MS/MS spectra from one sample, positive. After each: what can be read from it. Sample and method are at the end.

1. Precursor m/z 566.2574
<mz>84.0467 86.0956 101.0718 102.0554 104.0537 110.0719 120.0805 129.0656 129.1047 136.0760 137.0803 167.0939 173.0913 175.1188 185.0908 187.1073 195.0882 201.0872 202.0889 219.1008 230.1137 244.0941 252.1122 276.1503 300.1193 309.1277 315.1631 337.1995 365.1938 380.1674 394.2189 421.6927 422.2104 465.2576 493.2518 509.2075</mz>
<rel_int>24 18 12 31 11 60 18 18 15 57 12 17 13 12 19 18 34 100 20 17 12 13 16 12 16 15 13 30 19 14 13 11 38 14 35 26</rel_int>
<annotation>"" "C5H12N+" "C4H9N2O+" "C4H8NO2+" "" "C5H8N3+" "" "C5H9N2O2+" "" "" "" "C9H13NO2+•" "C7H13N2O3+" "" "C6H11N5O2+•" "C8H15N2O3+" "C8H11N4O2+" "" "" "C13H15O3+" "" "" "C15H14N3O+" "C18H18N3+" "" "" "" "" "" "" "" "" "C15H30N6O8+•" "C22H35N5O6+•" "" ""</annotation>
What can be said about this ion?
Ion formula probably C24H36N7O9+. Estimated probability 0.58. Retention time: 151 s.

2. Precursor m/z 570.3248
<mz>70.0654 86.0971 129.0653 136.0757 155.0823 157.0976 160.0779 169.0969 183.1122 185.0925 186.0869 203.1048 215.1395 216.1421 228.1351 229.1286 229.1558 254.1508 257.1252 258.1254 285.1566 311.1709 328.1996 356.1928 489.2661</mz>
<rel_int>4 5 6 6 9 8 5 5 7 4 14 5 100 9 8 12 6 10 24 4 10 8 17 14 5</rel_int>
<annotation>"C4H8N+" "C5H12N+" "C5H9N2O2+" "" "C7H11N2O2+" "C7H13N2O2+" "" "C8H13N2O2+" "C9H15N2O2+" "C8H13N2O3+" "C7H12N3O3+" "C9H11N6+" "C10H19N2O3+" "" "C10H18N3O3+" "C9H17N4O3+" "C11H21N2O3+" "C12H20N3O3+" "C10H17N4O4+" "" "C12H21N4O4+" "" "" "C15H26N5O5+" "C20H37N6O8+ loss of C5H7N"</annotation>
Annotation?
Likely formula C25H43N7O8 ([M+H]+, ion C25H44N7O8+). Estimated probability 0.71. Retention time: 156 s.

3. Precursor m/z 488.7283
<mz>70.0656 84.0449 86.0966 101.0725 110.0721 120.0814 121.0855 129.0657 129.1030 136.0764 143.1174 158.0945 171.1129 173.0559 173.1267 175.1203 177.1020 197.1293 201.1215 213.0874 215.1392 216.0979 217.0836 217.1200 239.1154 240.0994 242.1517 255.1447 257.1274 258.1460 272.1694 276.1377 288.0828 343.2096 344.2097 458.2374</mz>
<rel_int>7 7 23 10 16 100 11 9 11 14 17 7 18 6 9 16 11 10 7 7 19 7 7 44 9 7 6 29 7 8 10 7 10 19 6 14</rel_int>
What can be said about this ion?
By mass alone: 129.0657 C5H9N2O2+, 86.0966 C5H12N+, 84.0449 C4H6NO+, 70.0656 C4H8N+. Often a marker: 86.0966 (leucine or isoleucine immonium); isomers are possible. Formula: undetermined. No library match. Retention time: 155 s.

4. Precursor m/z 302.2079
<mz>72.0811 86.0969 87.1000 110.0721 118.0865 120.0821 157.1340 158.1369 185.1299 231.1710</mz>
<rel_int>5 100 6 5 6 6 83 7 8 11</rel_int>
<annotation>"C4H10N+" "C5H12N+" "" "C5H8N3+ loss of C9H20O4" "C5H12NO2+ loss of C9H16N2O2" "" "C8H17N2O+ loss of C6H11NO3" "" "" "C11H23N2O3+ loss of C3H5NO"</annotation>
Annotation?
[M+H]+ of C14H27N3O4; a weak lead is Ala-Ile-Val, CCC(C)C(NC(=O)C(C)N)C(=O)NC(C(=O)O)C(C)C or something close to it. Estimated probability 0.57. Retention time: 153 s.
Structure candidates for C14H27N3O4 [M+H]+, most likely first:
- Ala-Ile-Val, CCC(C)C(NC(=O)C(C)N)C(=O)NC(C(=O)O)C(C)C 57%
- Ala-Leu-Val, CC(C)CC(NC(=O)C(C)N)C(=O)NC(C(=O)O)C(C)C 6%
- other 37%

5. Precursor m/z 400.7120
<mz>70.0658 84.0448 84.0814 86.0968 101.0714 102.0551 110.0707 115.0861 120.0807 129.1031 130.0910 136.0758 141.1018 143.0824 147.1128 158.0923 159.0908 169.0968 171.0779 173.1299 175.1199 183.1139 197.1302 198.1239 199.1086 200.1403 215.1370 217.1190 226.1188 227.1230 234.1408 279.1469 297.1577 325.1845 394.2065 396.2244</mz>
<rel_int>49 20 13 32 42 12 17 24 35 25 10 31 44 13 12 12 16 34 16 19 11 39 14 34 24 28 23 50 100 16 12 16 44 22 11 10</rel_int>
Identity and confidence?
By mass alone: 115.0861 C5H11N2O+, 110.0707 C5H8N3+, 102.0551 C4H8NO2+, 101.0714 C4H9N2O+, 86.0968 C5H12N+, 84.0814 C5H10N+, 84.0448 C4H6NO+, 70.0658 C4H8N+. Often a marker: 110.0707 (histidine immonium), 86.0968 (leucine or isoleucine immonium), 84.0448 (glutamate or glutamine fragment); isomers are possible. Formula: undetermined. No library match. Retention time: 153 s.

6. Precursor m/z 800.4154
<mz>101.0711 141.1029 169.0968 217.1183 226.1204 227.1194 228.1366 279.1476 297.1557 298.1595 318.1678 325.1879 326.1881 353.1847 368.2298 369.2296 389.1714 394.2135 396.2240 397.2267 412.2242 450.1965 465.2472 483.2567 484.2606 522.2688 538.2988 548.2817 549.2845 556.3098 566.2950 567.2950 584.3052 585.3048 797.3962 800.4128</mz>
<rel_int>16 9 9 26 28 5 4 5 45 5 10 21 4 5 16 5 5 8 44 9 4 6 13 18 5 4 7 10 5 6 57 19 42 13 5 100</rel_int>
<annotation>"C4H9N2O+" "C7H13N2O+" "C8H13N2O2+" "" "" "" "" "" "" "" "" "" "" "" "" "" "" "" "" "" "" "" "" "" "" "" "" "" "" "" "" "" "" "" "" "C34H58N9O13+ (precursor)"</annotation>
Best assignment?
Ion formula probably C34H58N9O13+. Estimated probability 0.69. Retention time: 153 s.

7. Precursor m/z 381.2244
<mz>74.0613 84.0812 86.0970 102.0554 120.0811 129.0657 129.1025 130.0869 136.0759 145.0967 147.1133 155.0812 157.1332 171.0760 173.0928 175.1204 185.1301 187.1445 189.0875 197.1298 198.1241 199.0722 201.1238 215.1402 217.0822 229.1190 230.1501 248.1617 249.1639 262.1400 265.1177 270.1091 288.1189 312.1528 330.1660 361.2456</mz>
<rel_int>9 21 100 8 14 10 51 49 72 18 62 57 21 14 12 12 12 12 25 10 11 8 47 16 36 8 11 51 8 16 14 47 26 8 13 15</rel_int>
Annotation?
By mass alone: 171.0760 C7H11N2O3+, 145.0967 C6H13N2O2+, 130.0869 C6H12NO2+, 129.0657 C5H9N2O2+, 102.0554 C4H8NO2+, 86.0970 C5H12N+, 84.0812 C5H10N+. Often a marker: 86.0970 (leucine or isoleucine immonium), 84.0812 (lysine or pipecolate immonium); isomers are possible. Formula: undetermined. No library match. Retention time: 154 s.

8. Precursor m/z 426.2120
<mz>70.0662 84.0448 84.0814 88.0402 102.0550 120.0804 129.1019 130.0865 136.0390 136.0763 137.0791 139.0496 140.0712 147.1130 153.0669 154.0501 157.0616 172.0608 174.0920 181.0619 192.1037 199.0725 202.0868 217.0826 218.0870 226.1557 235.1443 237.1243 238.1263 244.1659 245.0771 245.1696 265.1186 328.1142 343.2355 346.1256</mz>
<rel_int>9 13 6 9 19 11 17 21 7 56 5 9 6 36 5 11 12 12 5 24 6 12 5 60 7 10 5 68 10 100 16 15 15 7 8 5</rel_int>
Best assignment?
By mass alone: 140.0712 C7H10NO2+, 139.0496 C6H7N2O2+, 130.0865 C6H12NO2+, 102.0550 C4H8NO2+, 88.0402 C3H6NO2+, 84.0814 C5H10N+, 84.0448 C4H6NO+. Formula: undetermined. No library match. Retention time: 149 s.

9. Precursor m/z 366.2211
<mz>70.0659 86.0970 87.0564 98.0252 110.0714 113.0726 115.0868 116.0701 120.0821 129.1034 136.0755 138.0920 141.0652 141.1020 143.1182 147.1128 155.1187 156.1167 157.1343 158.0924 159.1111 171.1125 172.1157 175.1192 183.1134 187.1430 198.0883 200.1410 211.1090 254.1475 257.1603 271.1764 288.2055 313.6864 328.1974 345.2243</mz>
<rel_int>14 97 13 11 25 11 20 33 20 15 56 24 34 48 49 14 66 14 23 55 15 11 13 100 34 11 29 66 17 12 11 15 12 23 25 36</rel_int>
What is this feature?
By mass alone: 157.1343 C8H17N2O+, 155.1187 C8H15N2O+, 143.1182 C7H15N2O+, 141.0652 C6H9N2O2+, 138.0920 C8H12NO+, 116.0701 C5H10NO2+, 115.0868 C5H11N2O+, 86.0970 C5H12N+, 70.0659 C4H8N+. Often a marker: 86.0970 (leucine or isoleucine immonium); isomers are possible. Formula: undetermined. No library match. Retention time: 156 s.

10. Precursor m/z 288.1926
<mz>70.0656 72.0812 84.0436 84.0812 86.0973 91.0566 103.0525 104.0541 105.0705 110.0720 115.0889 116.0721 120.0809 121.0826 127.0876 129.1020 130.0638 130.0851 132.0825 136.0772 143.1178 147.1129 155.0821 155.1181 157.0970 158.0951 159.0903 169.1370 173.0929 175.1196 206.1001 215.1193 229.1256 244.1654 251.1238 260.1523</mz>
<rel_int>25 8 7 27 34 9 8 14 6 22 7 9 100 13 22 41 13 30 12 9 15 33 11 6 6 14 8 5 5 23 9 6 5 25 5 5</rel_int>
<annotation>"C4H8N+" "C4H10N+" "C4H6NO+" "C5H10N+" "C5H12N+" "" "" "" "C8H9+ loss of C5H17N3O4" "C5H8N3+ loss of C8H18O4" "" "" "" "" "C6H11N2O+ loss of C7H15NO3" "" "" "" "" "" "C7H15N2O+ loss of C6H11NO3" "" "C7H11N2O2+ loss of C6H15NO2" "C8H15N2O+ loss of C5H11NO3" "C7H13N2O2+ loss of C6H13NO2" "" "" "" "C7H13N2O3+ loss of C6H13NO" "" "" "" "" "C11H22N3O3+ loss of C2H4O" "" ""</annotation>
Best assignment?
Likely formula C13H25N3O4 ([M+H]+, ion C13H26N3O4+). A better scan would help confirm this. Estimated probability 0.83. Retention time: 150 s.
Structure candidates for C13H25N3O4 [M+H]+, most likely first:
- Gly-Ile-Val, CCC(C)C(NC(=O)CN)C(=O)NC(C(=O)O)C(C)C 6%
- Gly-Val-Ile, CCC(C)C(NC(=O)C(NC(=O)CN)C(C)C)C(=O)O 5%
- other 89%

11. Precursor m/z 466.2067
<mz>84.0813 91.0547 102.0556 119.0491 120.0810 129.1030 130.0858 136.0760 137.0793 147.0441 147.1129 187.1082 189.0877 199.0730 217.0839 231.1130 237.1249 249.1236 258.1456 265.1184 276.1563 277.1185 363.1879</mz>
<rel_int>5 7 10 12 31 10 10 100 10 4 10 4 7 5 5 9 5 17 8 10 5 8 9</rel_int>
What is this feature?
By mass alone: 102.0556 C4H8NO2+, 91.0547 C7H7+. Formula: undetermined. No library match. Retention time: 157 s.

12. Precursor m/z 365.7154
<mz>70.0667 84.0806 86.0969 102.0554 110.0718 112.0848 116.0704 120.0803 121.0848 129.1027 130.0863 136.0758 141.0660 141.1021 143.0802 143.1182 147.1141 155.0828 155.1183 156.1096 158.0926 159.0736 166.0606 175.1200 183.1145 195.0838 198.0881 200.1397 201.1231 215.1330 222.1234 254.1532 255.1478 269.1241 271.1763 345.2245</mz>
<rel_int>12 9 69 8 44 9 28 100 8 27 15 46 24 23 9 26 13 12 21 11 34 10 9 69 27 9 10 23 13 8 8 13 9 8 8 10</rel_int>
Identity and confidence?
By mass alone: 155.1183 C8H15N2O+, 143.1182 C7H15N2O+, 116.0704 C5H10NO2+, 102.0554 C4H8NO2+, 86.0969 C5H12N+, 84.0806 C5H10N+. Often a marker: 86.0969 (leucine or isoleucine immonium); isomers are possible. Formula: undetermined. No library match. Retention time: 158 s.

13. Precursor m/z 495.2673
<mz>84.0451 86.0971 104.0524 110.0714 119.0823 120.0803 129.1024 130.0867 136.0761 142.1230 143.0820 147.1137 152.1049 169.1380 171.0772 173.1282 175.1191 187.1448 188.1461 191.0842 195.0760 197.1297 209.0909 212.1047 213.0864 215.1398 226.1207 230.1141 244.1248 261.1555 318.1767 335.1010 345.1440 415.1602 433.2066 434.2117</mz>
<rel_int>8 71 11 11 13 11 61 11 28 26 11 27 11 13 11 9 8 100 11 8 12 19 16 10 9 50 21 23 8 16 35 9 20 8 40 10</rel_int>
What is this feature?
By mass alone: 142.1230 C8H16NO+, 130.0867 C6H12NO2+, 86.0971 C5H12N+, 84.0451 C4H6NO+. Often a marker: 86.0971 (leucine or isoleucine immonium); isomers are possible. Formula: undetermined. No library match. Retention time: 148 s.

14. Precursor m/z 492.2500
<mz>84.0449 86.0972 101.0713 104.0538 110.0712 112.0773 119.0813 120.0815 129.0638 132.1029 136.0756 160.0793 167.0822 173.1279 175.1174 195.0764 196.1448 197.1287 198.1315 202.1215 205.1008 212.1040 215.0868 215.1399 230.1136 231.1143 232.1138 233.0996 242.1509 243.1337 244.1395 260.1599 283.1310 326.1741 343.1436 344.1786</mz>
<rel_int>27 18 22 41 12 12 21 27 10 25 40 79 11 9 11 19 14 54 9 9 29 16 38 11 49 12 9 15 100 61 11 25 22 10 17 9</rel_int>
<annotation>"C4H6NO+" "C5H12N+" "C4H9N2O+" "C4H10NS+" "C5H8N3+" "" "C4H11N2O2+" "" "" "C6H14NO2+" "" "C7H14NOS+" "C8H11N2O2+" "C8H17N2O2+" "" "C9H11N2O3+" "C10H18N3O+" "C10H17N2O2+" "" "" "" "" "" "C10H19N2O3+" "C9H16N3O4+" "" "" "C14H17OS+" "C11H20N3O3+" "C11H19N2O4+" "" "C11H22N3O4+" "" "C12H28N3O5S+ loss of C8H10N2O2" "C14H23N4O4S+ loss of C6H15NO3" "C19H26N3OS+ loss of CH12N2O6"</annotation>
Identity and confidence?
Likely formula C20H37N5O7S ([M+H]+, ion C20H38N5O7S+). Estimated probability 0.73. Retention time: 157 s.
Structure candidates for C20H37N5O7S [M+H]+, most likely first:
- CSCCC(N)C(=O)NC(C(=O)NC(CCC(N)=O)C(=O)NC(CC(C)C)C(=O)O)C(C)O (in silico) 8%
- CCC(C)C(NC(=O)C(CCC(N)=O)NC(=O)C(NC(=O)C(N)CCSC)C(C)O)C(=O)O (in silico) 4%
- other 88%

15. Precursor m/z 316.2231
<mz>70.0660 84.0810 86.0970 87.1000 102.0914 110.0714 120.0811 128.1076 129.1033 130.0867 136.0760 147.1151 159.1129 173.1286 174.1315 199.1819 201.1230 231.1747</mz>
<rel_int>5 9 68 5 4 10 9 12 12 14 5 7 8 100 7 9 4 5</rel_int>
<annotation>"C4H8N+" "C5H10N+" "C5H12N+" "" "C5H12NO+" "C5H8N3+" "" "C7H14NO+ loss of C8H16N2O3" "" "C6H12NO2+ loss of C9H18N2O2" "" "" "C7H15N2O2+ loss of C8H15NO2" "C8H17N2O2+ loss of C7H13NO2" "" "" "C9H17N2O3+ loss of C6H13NO" ""</annotation>
Best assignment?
Likely formula C15H29N3O4 ([M+H]+, ion C15H30N3O4+). A better scan would help confirm this. Estimated probability 0.90. Retention time: 148 s.

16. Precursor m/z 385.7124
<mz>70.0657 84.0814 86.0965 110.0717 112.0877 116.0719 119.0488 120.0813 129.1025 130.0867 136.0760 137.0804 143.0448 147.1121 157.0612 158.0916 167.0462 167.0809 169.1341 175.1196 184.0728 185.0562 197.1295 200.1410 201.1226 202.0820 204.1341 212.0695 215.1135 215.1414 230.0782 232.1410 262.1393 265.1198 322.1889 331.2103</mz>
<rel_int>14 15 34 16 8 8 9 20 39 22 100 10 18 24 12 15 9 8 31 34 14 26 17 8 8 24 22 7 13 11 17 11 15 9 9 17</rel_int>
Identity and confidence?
By mass alone: 169.1341 C9H17N2O+, 158.0916 C6H12N3O2+, 143.0448 C5H7N2O3+, 130.0867 C6H12NO2+, 86.0965 C5H12N+, 84.0814 C5H10N+, 70.0657 C4H8N+. Formula: undetermined. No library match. Retention time: 155 s.

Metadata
Organism: Mus musculus
MS platform: impact
Preparation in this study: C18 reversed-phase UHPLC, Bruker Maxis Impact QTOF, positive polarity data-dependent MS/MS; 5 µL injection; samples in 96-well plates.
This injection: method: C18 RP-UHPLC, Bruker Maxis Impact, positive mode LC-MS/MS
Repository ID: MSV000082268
